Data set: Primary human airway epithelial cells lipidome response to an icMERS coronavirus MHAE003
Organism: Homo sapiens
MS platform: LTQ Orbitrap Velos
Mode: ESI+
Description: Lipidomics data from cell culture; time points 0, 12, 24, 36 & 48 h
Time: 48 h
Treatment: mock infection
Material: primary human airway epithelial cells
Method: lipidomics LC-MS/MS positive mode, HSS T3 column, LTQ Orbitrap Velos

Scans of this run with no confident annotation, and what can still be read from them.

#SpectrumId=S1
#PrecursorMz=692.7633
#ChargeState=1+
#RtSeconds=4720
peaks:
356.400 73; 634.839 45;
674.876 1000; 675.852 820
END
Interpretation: Reads as inorganic or metal-containing ion. This scan alone may not settle the call. Confidence 0.78.

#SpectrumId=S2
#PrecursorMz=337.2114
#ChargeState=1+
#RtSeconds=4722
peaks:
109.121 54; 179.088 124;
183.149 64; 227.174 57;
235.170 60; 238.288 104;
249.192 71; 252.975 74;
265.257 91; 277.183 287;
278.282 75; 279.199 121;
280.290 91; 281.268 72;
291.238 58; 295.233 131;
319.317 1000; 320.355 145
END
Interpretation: Ion formula probably C18H29N2O4+. Some main peaks are unassigned, so the spectrum may be mixed.

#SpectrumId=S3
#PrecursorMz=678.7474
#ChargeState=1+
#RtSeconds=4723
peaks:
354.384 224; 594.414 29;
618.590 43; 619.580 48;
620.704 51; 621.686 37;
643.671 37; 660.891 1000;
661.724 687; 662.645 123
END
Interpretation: Reads as inorganic or metal-containing ion. This scan alone may not settle the call. Confidence 0.76.

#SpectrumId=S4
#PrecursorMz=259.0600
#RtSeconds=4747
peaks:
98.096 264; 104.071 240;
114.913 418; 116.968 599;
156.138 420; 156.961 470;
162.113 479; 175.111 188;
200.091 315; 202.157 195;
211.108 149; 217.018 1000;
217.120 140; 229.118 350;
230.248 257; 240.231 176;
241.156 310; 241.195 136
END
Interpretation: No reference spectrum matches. Formula: undetermined. Low-mass fragments fit 104.071 C4H10NO2+, 98.096 C6H12N+.

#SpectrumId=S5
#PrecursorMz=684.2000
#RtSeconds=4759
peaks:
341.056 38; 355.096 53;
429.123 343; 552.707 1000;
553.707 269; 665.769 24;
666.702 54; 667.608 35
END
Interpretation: Reads as siloxane background ion. This scan alone may not settle the call. Confidence 0.93.

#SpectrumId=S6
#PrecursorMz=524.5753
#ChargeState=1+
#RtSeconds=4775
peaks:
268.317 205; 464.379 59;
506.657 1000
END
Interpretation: Ion formula probably C35H74NO+.

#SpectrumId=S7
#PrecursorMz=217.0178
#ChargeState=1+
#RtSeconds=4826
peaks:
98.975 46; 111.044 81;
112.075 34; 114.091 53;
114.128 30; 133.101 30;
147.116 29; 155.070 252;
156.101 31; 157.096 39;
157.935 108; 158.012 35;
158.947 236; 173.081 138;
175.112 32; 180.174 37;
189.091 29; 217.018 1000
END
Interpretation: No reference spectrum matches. Formula: undetermined.

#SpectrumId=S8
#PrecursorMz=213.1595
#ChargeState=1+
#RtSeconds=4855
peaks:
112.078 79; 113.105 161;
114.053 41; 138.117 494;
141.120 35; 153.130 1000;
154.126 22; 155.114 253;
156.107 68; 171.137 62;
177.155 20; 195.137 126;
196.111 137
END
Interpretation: Ion formula C11H21N2O2+; adduct and structure open. This scan alone may not settle the call. Some main peaks are unassigned, so the spectrum may be mixed.

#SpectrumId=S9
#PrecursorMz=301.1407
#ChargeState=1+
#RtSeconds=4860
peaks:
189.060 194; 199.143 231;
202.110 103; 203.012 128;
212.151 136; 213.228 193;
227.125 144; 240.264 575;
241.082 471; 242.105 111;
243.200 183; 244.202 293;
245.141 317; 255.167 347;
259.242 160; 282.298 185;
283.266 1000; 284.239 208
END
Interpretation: Ion formula probably C16H22NaO4+.

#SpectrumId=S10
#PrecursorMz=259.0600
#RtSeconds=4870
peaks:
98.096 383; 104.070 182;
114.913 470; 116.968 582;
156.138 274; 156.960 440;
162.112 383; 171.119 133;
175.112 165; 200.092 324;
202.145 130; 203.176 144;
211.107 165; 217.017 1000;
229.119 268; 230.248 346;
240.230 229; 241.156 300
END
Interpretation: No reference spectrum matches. Formula: undetermined. Low-mass fragments fit 104.070 C4H10NO2+, 98.096 C6H12N+.

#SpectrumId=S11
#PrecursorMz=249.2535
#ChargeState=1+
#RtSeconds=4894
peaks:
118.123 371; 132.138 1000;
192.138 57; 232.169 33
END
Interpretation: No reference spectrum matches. Formula: undetermined. Low-mass fragments fit 132.138 C7H18NO+, 118.123 C6H16NO+.

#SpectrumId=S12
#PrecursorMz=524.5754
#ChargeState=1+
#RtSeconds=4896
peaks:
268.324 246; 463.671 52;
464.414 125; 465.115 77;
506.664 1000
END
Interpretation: Ion formula probably C35H74NO+.

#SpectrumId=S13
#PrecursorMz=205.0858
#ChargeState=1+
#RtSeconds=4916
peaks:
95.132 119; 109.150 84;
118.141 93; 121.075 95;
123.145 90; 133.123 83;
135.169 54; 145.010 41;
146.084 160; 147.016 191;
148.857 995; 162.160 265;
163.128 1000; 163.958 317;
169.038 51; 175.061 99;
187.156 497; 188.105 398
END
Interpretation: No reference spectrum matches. Formula: undetermined.

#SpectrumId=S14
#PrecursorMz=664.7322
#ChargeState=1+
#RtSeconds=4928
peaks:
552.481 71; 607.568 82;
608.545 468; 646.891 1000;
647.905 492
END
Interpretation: Reads as inorganic or metal-containing ion. Confidence 0.80.

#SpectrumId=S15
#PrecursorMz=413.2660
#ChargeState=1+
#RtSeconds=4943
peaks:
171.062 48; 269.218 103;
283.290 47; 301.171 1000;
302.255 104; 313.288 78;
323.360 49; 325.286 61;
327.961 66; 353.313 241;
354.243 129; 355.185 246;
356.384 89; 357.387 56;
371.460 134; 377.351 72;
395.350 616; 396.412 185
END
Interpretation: Ion formula probably C24H38NaO4+.

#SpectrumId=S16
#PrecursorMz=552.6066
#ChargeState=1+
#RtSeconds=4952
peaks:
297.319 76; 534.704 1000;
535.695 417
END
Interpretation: Ion formula probably C37H78NO+.

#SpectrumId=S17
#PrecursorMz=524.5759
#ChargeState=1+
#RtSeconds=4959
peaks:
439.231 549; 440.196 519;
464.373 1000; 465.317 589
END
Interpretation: Ion formula probably C35H74NO+.

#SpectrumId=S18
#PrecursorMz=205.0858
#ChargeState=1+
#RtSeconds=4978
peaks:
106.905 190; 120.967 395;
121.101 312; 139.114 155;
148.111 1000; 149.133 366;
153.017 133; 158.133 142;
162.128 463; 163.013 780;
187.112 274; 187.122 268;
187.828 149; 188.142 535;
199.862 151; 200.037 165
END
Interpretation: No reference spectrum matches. Formula: undetermined.

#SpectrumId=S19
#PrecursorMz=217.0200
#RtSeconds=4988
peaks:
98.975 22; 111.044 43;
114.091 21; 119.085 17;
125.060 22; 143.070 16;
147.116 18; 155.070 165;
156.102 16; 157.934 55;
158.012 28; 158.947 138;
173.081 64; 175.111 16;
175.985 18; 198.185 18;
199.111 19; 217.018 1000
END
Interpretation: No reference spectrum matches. Formula: undetermined.

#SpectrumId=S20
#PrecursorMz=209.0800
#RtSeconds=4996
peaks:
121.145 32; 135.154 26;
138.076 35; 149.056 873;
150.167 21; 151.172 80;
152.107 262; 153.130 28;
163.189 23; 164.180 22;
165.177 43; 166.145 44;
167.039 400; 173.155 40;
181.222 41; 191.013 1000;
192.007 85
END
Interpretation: Ion formula probably C11H13O4+. Some main peaks are unassigned, so the spectrum may be mixed.

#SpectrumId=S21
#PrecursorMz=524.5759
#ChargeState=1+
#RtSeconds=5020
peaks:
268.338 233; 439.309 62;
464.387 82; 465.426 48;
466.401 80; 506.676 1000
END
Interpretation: Ion formula probably C35H74NO+.

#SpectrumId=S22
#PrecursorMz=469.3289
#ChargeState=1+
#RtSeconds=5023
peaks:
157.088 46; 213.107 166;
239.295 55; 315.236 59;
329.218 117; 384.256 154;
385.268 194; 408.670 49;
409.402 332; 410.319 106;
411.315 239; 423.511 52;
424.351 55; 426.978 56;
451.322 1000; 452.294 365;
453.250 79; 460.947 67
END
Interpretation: Ion formula probably C30H45O4+.

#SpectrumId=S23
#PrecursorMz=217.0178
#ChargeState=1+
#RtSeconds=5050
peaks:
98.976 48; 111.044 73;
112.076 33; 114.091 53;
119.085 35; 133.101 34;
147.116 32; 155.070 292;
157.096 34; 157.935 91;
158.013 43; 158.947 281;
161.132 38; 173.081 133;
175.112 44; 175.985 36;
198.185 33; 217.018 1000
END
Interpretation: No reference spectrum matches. Formula: undetermined.

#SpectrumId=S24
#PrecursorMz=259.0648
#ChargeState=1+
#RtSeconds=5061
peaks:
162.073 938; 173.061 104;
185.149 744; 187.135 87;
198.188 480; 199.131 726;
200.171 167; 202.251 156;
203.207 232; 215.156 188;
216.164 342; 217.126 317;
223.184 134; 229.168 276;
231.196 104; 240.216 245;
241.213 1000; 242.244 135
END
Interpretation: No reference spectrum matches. Formula: undetermined.

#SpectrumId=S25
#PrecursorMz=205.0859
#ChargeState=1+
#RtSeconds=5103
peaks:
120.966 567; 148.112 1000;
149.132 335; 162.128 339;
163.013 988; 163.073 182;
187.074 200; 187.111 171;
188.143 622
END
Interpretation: Ion formula probably C12H13O3+. This spectrum alone may not be enough to confirm it.
